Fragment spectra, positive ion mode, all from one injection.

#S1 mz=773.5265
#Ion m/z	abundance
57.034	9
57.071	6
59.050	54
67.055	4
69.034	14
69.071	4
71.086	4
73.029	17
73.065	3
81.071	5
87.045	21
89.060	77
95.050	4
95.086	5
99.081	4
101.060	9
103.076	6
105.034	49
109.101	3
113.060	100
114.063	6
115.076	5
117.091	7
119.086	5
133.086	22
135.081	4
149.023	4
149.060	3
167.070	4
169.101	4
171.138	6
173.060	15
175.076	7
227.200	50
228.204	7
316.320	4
Low-mass fragments fit 89.060 C4H9O2+, 87.045 C4H7O2+, 81.071 C6H9+, 73.029 C3H5O2+, 59.050 C3H7O+, 57.071 C4H9+, 57.034 C3H5O+. It comes off at 1576 s.

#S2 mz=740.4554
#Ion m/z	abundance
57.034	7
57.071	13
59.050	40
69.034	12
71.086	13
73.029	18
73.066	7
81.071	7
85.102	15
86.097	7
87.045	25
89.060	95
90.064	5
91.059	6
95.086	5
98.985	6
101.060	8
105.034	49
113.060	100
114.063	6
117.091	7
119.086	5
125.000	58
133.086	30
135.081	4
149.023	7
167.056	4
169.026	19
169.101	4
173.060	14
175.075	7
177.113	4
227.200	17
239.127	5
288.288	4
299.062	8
Low-mass fragments fit 89.060 C4H9O2+, 87.045 C4H7O2+, 86.097 C5H12N+, 85.102 C6H13+, 81.071 C6H9+, 73.029 C3H5O2+, 71.086 C5H11+, 59.050 C3H7O+, 57.071 C4H9+, 57.034 C3H5O+. Formula candidates: C37H67NNaO12+ (100% of fragment height). It comes off at 1560 s.

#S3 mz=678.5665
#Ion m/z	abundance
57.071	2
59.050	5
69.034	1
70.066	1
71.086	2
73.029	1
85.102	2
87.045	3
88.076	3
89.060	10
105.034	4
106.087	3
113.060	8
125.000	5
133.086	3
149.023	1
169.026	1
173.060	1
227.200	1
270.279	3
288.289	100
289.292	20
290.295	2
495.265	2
Formula candidates: C41H76NO6+ (93% of fragment height). If right, neutral C41H72O6, [M+NH4]+. If C41H76NO6+: peaks explained: 288.289 C17H38NO2+, 113.060 C6H9O2+, 105.034 C7H5O+, 59.050 C3H7O+. It comes off at 1559 s.

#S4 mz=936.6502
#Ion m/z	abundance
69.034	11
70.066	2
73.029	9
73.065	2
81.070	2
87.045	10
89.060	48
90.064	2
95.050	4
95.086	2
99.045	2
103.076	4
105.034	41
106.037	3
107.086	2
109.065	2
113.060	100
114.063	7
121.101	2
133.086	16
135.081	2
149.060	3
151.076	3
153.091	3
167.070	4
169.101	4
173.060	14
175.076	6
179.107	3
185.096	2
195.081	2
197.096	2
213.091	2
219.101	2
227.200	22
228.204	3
Low-mass fragments fit 89.060 C4H9O2+, 87.045 C4H7O2+, 73.029 C3H5O2+. It comes off at 1569 s.

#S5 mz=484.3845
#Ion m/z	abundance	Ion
57.071	19	C4H9+
59.050	9	C3H7O+
69.071	1
71.086	26	C5H11+
73.029	2
73.065	5	C4H9O+
83.086	3
85.102	23	C6H13+
86.105	1
87.045	9	C4H7O2+
89.060	100	C4H9O2+
90.063	6
97.101	1
99.117	4
104.107	2
109.102	1
113.060	4
117.091	4
133.086	29
134.089	1
177.112	4
184.074	4
227.200	91	C14H27O2+
228.204	19
231.943	1
257.958	5
283.974	2
284.982	4
402.290	4
425.139	7
[M+NH4]+ of C24H50O8; a weak lead is CCCCCCCCCCOCCOCCOCCOCCOCCOCCOCCO or something close to it. It comes off at 1560 s.
Structure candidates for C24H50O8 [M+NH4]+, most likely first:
  21% CCCCCCCCCCOCCOCCOCCOCCOCCOCCOCCO
  79% none of these

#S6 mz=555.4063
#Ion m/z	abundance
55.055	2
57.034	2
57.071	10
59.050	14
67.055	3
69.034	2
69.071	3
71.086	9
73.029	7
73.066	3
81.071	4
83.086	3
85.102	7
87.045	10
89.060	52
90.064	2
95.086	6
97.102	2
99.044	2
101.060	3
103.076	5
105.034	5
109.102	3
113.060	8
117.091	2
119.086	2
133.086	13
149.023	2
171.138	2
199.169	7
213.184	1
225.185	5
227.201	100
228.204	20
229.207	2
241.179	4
Low-mass fragments fit 89.060 C4H9O2+, 87.045 C4H7O2+, 85.102 C6H13+, 73.029 C3H5O2+, 71.086 C5H11+, 59.050 C3H7O+, 57.071 C4H9+. It comes off at 1573 s.

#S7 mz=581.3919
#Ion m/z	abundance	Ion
57.034	11	C3H5O+
57.071	19	C4H9+
59.050	75	C3H7O+
67.055	11	C5H7+
69.034	7	C4H5O+
69.071	12	C5H9+
71.086	14	C5H11+
73.029	25	C3H5O2+
73.066	14	C4H9O+
81.071	17	C6H9+
83.086	13	C6H11+
87.045	35	C4H7O2+
89.060	100
95.086	22	C7H11+
99.045	13	C5H7O2+
101.060	21	C5H9O2+
102.128	9
103.076	24	C5H11O2+
105.034	27	C7H5O+
109.102	10	C8H13+
113.060	51	C6H9O2+
117.091	8	C6H13O2+
119.086	10	C9H11+
125.000	13
133.086	33
135.080	9	C9H11O+
149.023	15
171.138	13	C10H19O2+
173.059	7
225.185	30	C14H25O2+
227.200	62	C14H27O2+
228.204	9
238.253	7
241.180	38	C14H25O3+
280.263	10
288.290	12
Tentative composition C40H53O3+. The call may need more than this one scan. It comes off at 1569 s.

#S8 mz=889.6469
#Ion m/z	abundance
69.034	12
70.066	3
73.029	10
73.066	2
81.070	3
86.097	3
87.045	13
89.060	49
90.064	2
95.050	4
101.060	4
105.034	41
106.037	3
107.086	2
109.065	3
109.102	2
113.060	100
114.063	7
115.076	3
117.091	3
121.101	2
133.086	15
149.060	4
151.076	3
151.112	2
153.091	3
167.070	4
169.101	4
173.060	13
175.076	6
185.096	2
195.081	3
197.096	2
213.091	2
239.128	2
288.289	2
Low-mass fragments fit 89.060 C4H9O2+, 87.045 C4H7O2+, 73.029 C3H5O2+. It comes off at 1565 s.

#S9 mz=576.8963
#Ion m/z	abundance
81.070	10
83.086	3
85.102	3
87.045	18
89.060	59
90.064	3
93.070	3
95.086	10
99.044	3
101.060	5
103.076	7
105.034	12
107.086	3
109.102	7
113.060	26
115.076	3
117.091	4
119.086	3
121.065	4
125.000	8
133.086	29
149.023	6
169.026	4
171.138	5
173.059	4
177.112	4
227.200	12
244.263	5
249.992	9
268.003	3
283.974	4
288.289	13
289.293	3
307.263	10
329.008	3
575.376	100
Low-mass fragments fit 89.060 C4H9O2+, 87.045 C4H7O2+, 81.070 C6H9+. It comes off at 1563 s.

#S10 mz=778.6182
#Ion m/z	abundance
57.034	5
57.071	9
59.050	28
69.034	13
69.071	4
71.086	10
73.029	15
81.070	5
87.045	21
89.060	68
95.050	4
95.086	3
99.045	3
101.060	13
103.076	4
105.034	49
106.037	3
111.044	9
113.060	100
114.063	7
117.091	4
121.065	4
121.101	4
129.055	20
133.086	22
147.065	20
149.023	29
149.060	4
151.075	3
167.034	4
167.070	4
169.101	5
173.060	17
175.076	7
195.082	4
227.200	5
Low-mass fragments fit 89.060 C4H9O2+, 87.045 C4H7O2+, 81.070 C6H9+, 73.029 C3H5O2+, 71.086 C5H11+, 59.050 C3H7O+, 57.071 C4H9+. It comes off at 1570 s.

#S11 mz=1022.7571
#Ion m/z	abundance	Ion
73.029	9	C3H5O2+
81.070	3
87.045	12	C4H7O2+
89.060	43	C4H9O2+
91.055	2
95.050	4
99.081	2
105.034	39	C7H5O+
106.037	3
107.086	2
109.065	2
113.060	100	C6H9O2+
114.063	8
115.076	3
117.091	5	C6H13O2+
121.101	2
123.117	2
133.086	14
139.075	2
149.060	3
149.096	2
151.075	3
151.112	2
153.091	3
167.070	4
169.101	3
173.060	13
175.076	5	C11H11O2+
179.107	2
185.096	2
195.080	3
197.097	2
213.091	2
219.101	2
227.201	2
239.128	2
Tentative composition C51H108NO18+. The call may need more than this one scan. It comes off at 1565 s.

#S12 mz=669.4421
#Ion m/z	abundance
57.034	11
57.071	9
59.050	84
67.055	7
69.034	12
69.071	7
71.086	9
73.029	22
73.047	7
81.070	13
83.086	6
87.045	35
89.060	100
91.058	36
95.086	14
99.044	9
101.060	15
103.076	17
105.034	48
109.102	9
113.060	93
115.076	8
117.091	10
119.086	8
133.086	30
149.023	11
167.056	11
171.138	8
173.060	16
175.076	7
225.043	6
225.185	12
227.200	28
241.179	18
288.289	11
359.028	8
Low-mass fragments fit 89.060 C4H9O2+, 87.045 C4H7O2+, 83.086 C6H11+, 81.070 C6H9+, 73.029 C3H5O2+, 71.086 C5H11+, 69.071 C5H9+, 67.055 C5H7+, 59.050 C3H7O+, 57.071 C4H9+, 57.034 C3H5O+. It comes off at 1564 s.

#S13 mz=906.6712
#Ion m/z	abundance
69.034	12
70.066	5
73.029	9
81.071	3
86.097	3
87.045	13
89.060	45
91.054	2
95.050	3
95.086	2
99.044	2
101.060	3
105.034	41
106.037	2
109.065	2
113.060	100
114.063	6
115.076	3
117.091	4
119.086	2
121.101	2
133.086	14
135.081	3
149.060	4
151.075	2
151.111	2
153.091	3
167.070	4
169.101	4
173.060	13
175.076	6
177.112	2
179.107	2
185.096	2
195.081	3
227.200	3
Low-mass fragments fit 89.060 C4H9O2+, 87.045 C4H7O2+, 73.029 C3H5O2+. It comes off at 1577 s.

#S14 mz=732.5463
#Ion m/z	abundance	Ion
57.034	9	C3H5O+
57.071	9	C4H9+
59.050	73	C3H7O+
67.055	5	C5H7+
69.034	13	C4H5O+
69.071	5	C5H9+
71.086	7	C5H11+
73.029	20	C3H5O2+
73.065	4	C4H9O+
81.070	9	C6H9+
87.045	29	C4H7O2+
89.060	91	C4H9O2+
90.064	5
95.086	7	C7H11+
98.985	8
99.044	6	C5H7O2+
99.081	4	C6H11O+
101.060	11	C5H9O2+
103.076	10	C5H11O2+
105.034	51	C7H5O+
109.101	5	C8H13+
113.060	100	C6H9O2+
114.063	6
115.076	6	C6H11O2+
117.091	12	C6H13O2+
119.086	7	C9H11+
133.086	28
149.023	22
151.075	4	C9H11O2+
167.070	5	C9H11O3+
169.101	5	C13H13+
173.060	16
175.075	7	C11H11O2+
227.200	37	C14H27O2+
228.204	14
316.321	9	C19H42NO2+
Tentative composition C36H78NO13+. It comes off at 1567 s.

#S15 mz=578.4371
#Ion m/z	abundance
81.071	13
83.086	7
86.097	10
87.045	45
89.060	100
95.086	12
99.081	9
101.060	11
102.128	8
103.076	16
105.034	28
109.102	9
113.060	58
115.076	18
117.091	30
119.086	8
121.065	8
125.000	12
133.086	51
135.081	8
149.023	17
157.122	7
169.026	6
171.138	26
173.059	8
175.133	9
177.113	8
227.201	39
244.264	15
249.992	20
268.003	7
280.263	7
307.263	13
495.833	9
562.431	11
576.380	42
Low-mass fragments fit 102.128 C6H16N+, 89.060 C4H9O2+, 87.045 C4H7O2+, 86.097 C5H12N+, 83.086 C6H11+, 81.071 C6H9+. It comes off at 1576 s.

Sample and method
Source: Theonella swinhoei
Acquired on: Q Exactive
Strain: yellow chemotype
Data set: Theonella swinhoei (yellow chemotype) and Entotheonella enriched cell fractions
